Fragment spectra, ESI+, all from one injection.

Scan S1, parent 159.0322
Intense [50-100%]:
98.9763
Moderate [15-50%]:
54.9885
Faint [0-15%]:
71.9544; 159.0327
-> Likely inorganic or metal-containing ion. Estimated probability 0.80. RT 1100 s.

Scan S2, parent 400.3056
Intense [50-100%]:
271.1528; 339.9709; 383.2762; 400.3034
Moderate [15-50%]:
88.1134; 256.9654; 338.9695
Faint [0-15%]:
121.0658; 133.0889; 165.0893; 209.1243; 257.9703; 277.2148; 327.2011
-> Ion formula probably C22H42NO5+. RT 1103 s.

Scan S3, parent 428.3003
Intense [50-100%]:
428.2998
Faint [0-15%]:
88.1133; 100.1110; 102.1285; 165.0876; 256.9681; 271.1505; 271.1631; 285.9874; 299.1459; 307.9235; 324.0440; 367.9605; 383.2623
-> Fragments with one fitting formula: 102.1285 C6H16N+, 100.1110 C6H14N+, 88.1133 C5H14N+. RT 1104 s.

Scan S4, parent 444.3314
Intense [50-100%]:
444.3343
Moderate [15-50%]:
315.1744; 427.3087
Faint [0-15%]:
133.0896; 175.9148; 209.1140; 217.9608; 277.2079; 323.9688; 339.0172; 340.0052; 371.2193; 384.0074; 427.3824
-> Composition C24H46NO6+; not identified further. This scan alone may not settle the call. RT 1104 s.

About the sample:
Run type: standard
Material: lipid standards
Method: QTOF positive mode
Title: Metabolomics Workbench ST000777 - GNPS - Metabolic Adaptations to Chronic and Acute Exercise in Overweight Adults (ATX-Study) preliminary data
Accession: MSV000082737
